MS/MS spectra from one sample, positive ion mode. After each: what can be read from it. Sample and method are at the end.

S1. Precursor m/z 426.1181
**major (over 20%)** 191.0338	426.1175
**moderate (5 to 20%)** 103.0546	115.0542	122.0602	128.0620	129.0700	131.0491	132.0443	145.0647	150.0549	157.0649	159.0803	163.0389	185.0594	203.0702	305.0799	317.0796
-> Tentative formulas, best first: C22H20NO8+ 0.86. Under C22H20NO8+: peaks explained: 305.0799 C19H13O4+, 203.0702 C12H11O3+, 191.0338 C10H7O4+, 185.0594 C12H9O2+, 163.0389 C9H7O3+, 159.0803 C11H11O+, 157.0649 C11H9O+, 150.0549 C8H8NO2+, 145.0647 C10H9O+, 131.0491 C9H7O+, 129.0700 C10H9+, 115.0542 C9H7+, 103.0546 C8H7+. Collision energy 27.5.

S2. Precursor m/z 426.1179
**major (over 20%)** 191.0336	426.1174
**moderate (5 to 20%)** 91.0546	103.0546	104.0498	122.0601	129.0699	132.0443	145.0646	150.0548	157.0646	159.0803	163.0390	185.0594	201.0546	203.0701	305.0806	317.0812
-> Tentative formulas, best first: C22H20NO8+ 0.85. Under C22H20NO8+: fragments: 317.0812 C20H13O4+, 305.0806 C19H13O4+, 203.0701 C12H11O3+, 201.0546 C12H9O3+, 191.0336 C10H7O4+, 185.0594 C12H9O2+, 163.0390 C9H7O3+, 159.0803 C11H11O+, 157.0646 C11H9O+, 150.0548 C8H8NO2+, 145.0646 C10H9O+, 129.0699 C10H9+, 103.0546 C8H7+, 91.0546 C7H7+. Collision energy 27.5.

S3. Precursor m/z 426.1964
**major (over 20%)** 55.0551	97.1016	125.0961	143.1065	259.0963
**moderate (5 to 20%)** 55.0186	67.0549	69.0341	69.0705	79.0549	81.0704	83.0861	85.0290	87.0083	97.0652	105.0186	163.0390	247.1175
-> Ion formula probably C17H32NO11+. Estimated probability 0.63. Collision energy 27.5.
Annotated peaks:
55.0186 C3H3O+
55.0551 C4H7+
67.0549 C5H7+
69.0341 C4H5O+
69.0705 C5H9+
79.0549 C6H7+
81.0704 C6H9+
83.0861 C6H11+
85.0290 C4H5O2+
87.0083 C3H3O3+
97.0652 C6H9O+
97.1016 C7H13+
105.0186 C3H5O4+
125.0961 C8H13O+
143.1065 C8H15O2+
163.0390 C9H7O3+
247.1175 C11H19O6+

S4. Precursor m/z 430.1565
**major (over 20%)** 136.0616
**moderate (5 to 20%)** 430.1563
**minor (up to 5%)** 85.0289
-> Tentatively Nc1ncnc2c1ncn2C1OC(CO)C(OC2OC(CO)C(O)C(O)C2O)C1O or a related isomer (C16H23N5O9, [M+H]+). Estimated probability 0.51. Collision energy 27.5.
Ranked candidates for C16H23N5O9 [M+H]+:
Nc1ncnc2c1ncn2C1OC(CO)C(OC2OC(CO)C(O)C(O)C2O)C1O, p=0.24
Nc1ncnc2c1ncn2C1OC(COC2OC(CO)C(O)C(O)C2O)C(O)C1O (in silico), p=0.07
something else, p=0.69
Annotated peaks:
85.0289 C4H5O2+
136.0616 C5H6N5+
430.1563 C16H24N5O9+ (precursor)

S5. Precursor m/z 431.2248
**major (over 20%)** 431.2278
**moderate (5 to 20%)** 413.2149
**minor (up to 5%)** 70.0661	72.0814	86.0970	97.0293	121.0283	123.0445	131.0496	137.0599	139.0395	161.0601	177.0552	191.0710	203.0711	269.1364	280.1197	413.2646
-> Mass differences fit H2O to 413.2149. Small ions: 139.0395 C7H7O3+, 123.0445 C7H7O2+, 97.0293 C5H5O2+, 86.0970 C5H12N+, 72.0814 C4H10N+. Often a marker: 86.0970 (leucine or isoleucine immonium); isomers are possible. Collision energy 27.5.

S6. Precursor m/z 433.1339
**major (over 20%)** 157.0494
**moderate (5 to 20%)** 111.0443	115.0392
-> C18H25O12+; most likely C18H24O12 as [M+H]+. No structure assigned. Estimated probability 0.74. Collision energy 27.5.
Annotated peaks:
111.0443 C6H7O2+
115.0392 C5H7O3+
157.0494 C7H9O4+

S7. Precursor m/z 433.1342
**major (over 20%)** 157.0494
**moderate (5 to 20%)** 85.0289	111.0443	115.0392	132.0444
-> C18H25O12+; most likely C18H24O12 as [M+H]+. No structure assigned. Estimated probability 0.74. Collision energy 27.5.
Annotated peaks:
85.0289 C4H5O2+
111.0443 C6H7O2+
115.0392 C5H7O3+
157.0494 C7H9O4+

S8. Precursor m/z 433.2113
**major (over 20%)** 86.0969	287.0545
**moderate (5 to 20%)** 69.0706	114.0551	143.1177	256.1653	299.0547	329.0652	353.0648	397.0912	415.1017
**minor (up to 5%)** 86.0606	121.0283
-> Ion formula probably C26H29N2O4+. Estimated probability 0.58. Collision energy 27.5.
Ranked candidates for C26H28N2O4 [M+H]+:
COc1ccc(C(=C(c2ccccc2)[N+](=O)[O-])c2ccc(OCCCN(C)C)cc2)cc1, p=0.38
something else, p=0.62
Annotated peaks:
69.0706 C5H9+
86.0606 C4H8NO+
86.0969 C5H12N+
114.0551 C5H8NO2+
121.0283 C7H5O2+
143.1177 C7H15N2O+

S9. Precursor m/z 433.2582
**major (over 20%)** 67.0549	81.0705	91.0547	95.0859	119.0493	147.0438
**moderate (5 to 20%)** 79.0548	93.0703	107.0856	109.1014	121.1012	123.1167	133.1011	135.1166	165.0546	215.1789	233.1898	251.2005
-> C25H37O6+; most likely C25H36O6 as [M+H]+. No structure assigned. Estimated probability 0.84. Collision energy 27.5.
Annotated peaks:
67.0549 C5H7+
79.0548 C6H7+
81.0705 C6H9+
91.0547 C7H7+
93.0703 C7H9+
95.0859 C7H11+
107.0856 C8H11+
109.1014 C8H13+
119.0493 C8H7O+
121.1012 C9H13+
123.1167 C9H15+
133.1011 C10H13+
135.1166 C10H15+
147.0438 C9H7O2+
165.0546 C9H9O3+
215.1789 C16H23+
233.1898 C16H25O+
251.2005 C16H27O2+

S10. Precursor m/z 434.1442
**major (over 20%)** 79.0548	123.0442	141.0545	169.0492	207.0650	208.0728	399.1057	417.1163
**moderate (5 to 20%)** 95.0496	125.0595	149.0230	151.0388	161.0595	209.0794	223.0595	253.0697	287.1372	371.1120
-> C21H24NO9+; most likely C21H20O9 as [M+NH4]+. No structure assigned. Estimated probability 0.95. Collision energy 27.5.
Annotated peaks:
79.0548 C6H7+
95.0496 C6H7O+
123.0442 C7H7O2+
125.0595 C7H9O2+
141.0545 C7H9O3+
149.0230 C8H5O3+
151.0388 C8H7O3+
161.0595 C10H9O2+
169.0492 C8H9O4+
207.0650 C11H11O4+
208.0728 C11H12O4+•
223.0595 C11H11O5+
371.1120 C20H19O7+ (loss of CH5NO2)

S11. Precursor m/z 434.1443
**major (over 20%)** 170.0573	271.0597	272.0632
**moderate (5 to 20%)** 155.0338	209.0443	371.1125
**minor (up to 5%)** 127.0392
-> Unassigned. Collision energy 27.5.

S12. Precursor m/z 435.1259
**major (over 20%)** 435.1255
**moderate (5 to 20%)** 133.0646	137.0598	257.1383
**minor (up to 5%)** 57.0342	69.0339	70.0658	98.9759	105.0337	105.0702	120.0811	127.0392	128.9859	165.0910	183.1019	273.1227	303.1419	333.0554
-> Small ions: 127.0392 C6H7O3+, 120.0811 C8H10N+, 105.0702 C8H9+, 70.0658 C4H8N+, 69.0339 C4H5O+, 57.0342 C3H5O+. Often a marker: 70.0658 (proline immonium); isomers are possible. Collision energy 27.5.

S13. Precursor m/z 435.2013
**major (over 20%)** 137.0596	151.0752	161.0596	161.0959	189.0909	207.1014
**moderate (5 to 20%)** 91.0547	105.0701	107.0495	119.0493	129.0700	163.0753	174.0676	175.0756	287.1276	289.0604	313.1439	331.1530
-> C23H31O8+; most likely C23H30O8 as [M+H]+. No structure assigned. Estimated probability 0.73. Collision energy 27.5.
Ranked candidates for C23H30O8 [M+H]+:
COc1cc(C2Oc3c(OC)cc(CCCO)cc3C2CO)ccc1OC(CO)CO, p=0.26
COc1cc(C2Oc3c(OC)cc(CCCO)cc3C2CO)ccc1OC(O)CCO, p=0.05
something else, p=0.69
Annotated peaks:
91.0547 C7H7+
105.0701 C8H9+
107.0495 C7H7O+
119.0493 C8H7O+
129.0700 C10H9+
137.0596 C8H9O2+
151.0752 C9H11O2+
161.0596 C10H9O2+
161.0959 C11H13O+
163.0753 C10H11O2+
175.0756 C11H11O2+
189.0909 C12H13O2+
207.1014 C12H15O3+
287.1276 C17H19O4+
313.1439 C19H21O4+
331.1530 C19H23O5+

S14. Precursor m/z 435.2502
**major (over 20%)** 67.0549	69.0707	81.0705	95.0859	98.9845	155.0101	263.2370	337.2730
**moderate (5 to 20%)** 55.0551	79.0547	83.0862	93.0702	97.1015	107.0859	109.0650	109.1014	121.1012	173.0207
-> Tentatively the lipid LPA 18:2 (C21H39O7P, [M+H]+). Estimated probability 0.50. Collision energy 27.5.
Annotated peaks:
55.0551 C4H7+
67.0549 C5H7+
69.0707 C5H9+
79.0547 C6H7+
81.0705 C6H9+
83.0862 C6H11+
93.0702 C7H9+
95.0859 C7H11+
97.1015 C7H13+
98.9845 H4O4P+
107.0859 C8H11+
109.0650 C7H9O+
109.1014 C8H13+
121.1012 C9H13+
155.0101 C3H8O5P+
173.0207 C3H10O6P+
263.2370 C18H31O+
337.2730 C21H37O3+ (loss of H3PO4)

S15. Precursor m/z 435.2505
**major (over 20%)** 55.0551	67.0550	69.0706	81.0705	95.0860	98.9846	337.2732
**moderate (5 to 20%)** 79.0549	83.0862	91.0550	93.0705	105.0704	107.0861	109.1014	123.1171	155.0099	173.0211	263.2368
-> Tentatively the lipid LPA 18:2 (C21H39O7P, [M+H]+). Estimated probability 0.50. Collision energy 27.5.
Annotated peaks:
55.0551 C4H7+
67.0550 C5H7+
69.0706 C5H9+
79.0549 C6H7+
81.0705 C6H9+
83.0862 C6H11+
91.0550 C7H7+
93.0705 C7H9+
95.0860 C7H11+
98.9846 H4O4P+
105.0704 C8H9+
107.0861 C8H11+
109.1014 C8H13+
123.1171 C9H15+
155.0099 C3H8O5P+
173.0211 C3H10O6P+
263.2368 C18H31O+
337.2732 C21H37O3+ (loss of H3PO4)

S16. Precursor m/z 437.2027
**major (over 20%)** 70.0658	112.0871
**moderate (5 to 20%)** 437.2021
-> Small ions: 112.0871 C5H10N3+, 70.0658 C4H8N+. Often a marker: 70.0658 (proline immonium); isomers are possible. Tentative formulas, best first: C20H29N4O7+ 0.21. Collision energy 27.5.

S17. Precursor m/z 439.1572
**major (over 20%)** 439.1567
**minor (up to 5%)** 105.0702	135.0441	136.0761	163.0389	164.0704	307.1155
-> Mass differences fit C5H8O4 to 307.1155. Small ions: 136.0761 C8H10NO+, 105.0702 C8H9+. Often a marker: 136.0761 (tyrosine immonium); isomers are possible. Collision energy 27.5.

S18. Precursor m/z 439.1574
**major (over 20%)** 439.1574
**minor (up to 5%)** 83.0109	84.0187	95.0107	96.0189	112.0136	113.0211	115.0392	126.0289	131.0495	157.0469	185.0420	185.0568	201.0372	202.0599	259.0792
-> Tentatively COc1cc(C=CCO)ccc1OC(CO)COC1OC(CO)C(O)C(O)C1O or a related isomer (C19H28O10, [M+Na]+). Estimated probability 0.51. Collision energy 27.5.
Ranked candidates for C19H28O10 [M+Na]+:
COc1cc(C=CCO)ccc1OC(CO)COC1OC(CO)C(O)C(O)C1O, p=0.40
something else, p=0.60
Annotated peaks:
83.0109 C2H4NaO2+
95.0107 C3H4NaO2+
113.0211 C3H6NaO3+
115.0392 C5H7O3+
131.0495 C9H7O+
157.0469 C5H10NaO4+
185.0420 C6H10NaO5+
185.0568 C10H10NaO2+
201.0372 C6H10NaO6+
202.0599 C10H11NaO3+•
259.0792 C9H16NaO7+
439.1574 C19H28NaO10+ (precursor)

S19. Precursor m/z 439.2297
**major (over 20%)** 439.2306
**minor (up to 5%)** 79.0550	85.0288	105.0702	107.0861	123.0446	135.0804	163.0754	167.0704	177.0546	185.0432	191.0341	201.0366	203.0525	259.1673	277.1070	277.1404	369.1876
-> Ion formula probably C21H36NaO8+. Estimated probability 0.72. Collision energy 27.5.
Annotated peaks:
79.0550 C6H7+
85.0288 C4H5O2+
105.0702 C8H9+
107.0861 C8H11+
123.0446 C7H7O2+
135.0804 C9H11O+
163.0754 C10H11O2+
167.0704 C9H11O3+
177.0546 C10H9O3+
185.0432 C6H10NaO5+
191.0341 C10H7O4+
201.0366 C6H10NaO6+
203.0525 C6H12NaO6+
259.1673 C15H24NaO2+
277.1404 C14H22NaO4+
369.1876 C17H30NaO7+ (loss of C4H6O)
439.2306 C21H36NaO8+ (precursor)

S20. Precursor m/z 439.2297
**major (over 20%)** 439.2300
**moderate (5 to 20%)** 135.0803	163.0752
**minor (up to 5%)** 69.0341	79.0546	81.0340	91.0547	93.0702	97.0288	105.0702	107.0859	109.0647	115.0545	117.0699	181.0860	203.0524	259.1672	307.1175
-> Ion formula probably C21H36NaO8+. Estimated probability 0.76. Collision energy 27.5.
Annotated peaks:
69.0341 C4H5O+
79.0546 C6H7+
81.0340 C5H5O+
91.0547 C7H7+
93.0702 C7H9+
97.0288 C5H5O2+
105.0702 C8H9+
107.0859 C8H11+
109.0647 C7H9O+
115.0545 C9H7+
117.0699 C9H9+
135.0803 C9H11O+
163.0752 C10H11O2+
181.0860 C10H13O3+
203.0524 C6H12NaO6+
259.1672 C15H24NaO2+
439.2300 C21H36NaO8+ (precursor)

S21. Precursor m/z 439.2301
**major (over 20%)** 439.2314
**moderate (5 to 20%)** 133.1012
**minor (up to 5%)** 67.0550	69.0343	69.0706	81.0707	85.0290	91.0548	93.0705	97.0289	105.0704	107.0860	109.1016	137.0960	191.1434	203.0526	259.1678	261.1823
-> Mass differences fit C6H12O6 to 259.1678. Small ions: 133.1012 C10H13+, 109.1016 C8H13+, 107.0860 C8H11+, 105.0704 C8H9+, 97.0289 C5H5O2+, 93.0705 C7H9+, 91.0548 C7H7+, 85.0290 C4H5O2+, 81.0707 C6H9+, 69.0706 C5H9+, 69.0343 C4H5O+, 67.0550 C5H7+. Often a marker: 91.0548 (benzyl or tropylium); isomers are possible. Collision energy 27.5.

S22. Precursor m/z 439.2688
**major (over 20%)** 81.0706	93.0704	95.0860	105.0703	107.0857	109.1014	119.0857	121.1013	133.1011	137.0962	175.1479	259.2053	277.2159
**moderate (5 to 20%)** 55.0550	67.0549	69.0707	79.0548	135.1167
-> Ion formula probably C24H39O7+. Estimated probability 0.78. Collision energy 27.5.
Annotated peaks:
55.0550 C4H7+
67.0549 C5H7+
69.0707 C5H9+
79.0548 C6H7+
81.0706 C6H9+
93.0704 C7H9+
95.0860 C7H11+
105.0703 C8H9+
107.0857 C8H11+
109.1014 C8H13+
119.0857 C9H11+
121.1013 C9H13+
133.1011 C10H13+
135.1167 C10H15+
137.0962 C9H13O+
175.1479 C13H19+
259.2053 C18H27O+
277.2159 C18H29O2+

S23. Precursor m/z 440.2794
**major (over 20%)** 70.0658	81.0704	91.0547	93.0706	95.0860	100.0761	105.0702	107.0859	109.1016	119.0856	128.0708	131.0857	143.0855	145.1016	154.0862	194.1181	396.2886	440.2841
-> Tentative formulas, best first: C27H38NO4+ 0.89. If right, neutral C27H37NO4, [M+H]+. Under C27H38NO4+: fragments: 396.2886 C26H38NO2+, 194.1181 C11H16NO2+, 154.0862 C8H12NO2+, 145.1016 C11H13+, 143.0855 C11H11+, 131.0857 C10H11+, 128.0708 C6H10NO2+, 119.0856 C9H11+, 109.1016 C8H13+, 107.0859 C8H11+, 105.0702 C8H9+, 100.0761 C5H10NO+, 95.0860 C7H11+, 93.0706 C7H9+, 91.0547 C7H7+, 81.0704 C6H9+, 70.0658 C4H8N+. Collision energy 27.5.

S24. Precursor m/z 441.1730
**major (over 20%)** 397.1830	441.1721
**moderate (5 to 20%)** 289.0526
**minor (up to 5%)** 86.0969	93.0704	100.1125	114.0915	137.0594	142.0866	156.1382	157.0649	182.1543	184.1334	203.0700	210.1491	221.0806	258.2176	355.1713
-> Ion formula probably C19H30NaO10+. Estimated probability 0.59. Collision energy 27.5.
Annotated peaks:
93.0704 C7H9+
137.0594 C8H9O2+
157.0649 C11H9O+
203.0700 C12H11O3+
221.0806 C12H13O4+
289.0526 C9H14NaO9+
397.1830 C18H30NaO8+ (loss of CO2)
441.1721 C19H30NaO10+ (precursor)

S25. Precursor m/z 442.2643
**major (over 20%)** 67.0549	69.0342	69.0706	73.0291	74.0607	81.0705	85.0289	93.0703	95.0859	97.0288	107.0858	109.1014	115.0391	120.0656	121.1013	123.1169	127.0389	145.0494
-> Ion formula probably C19H40NO10+. Estimated probability 0.78. Collision energy 27.5.
Annotated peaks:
67.0549 C5H7+
69.0342 C4H5O+
69.0706 C5H9+
73.0291 C3H5O2+
81.0705 C6H9+
85.0289 C4H5O2+
93.0703 C7H9+
95.0859 C7H11+
97.0288 C5H5O2+
107.0858 C8H11+
109.1014 C8H13+
115.0391 C5H7O3+
121.1013 C9H13+
123.1169 C9H15+
127.0389 C6H7O3+
145.0494 C6H9O4+

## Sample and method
Organism listed for the study: Clematis chinensis
Mass spectrometer: Q Exactive
Project: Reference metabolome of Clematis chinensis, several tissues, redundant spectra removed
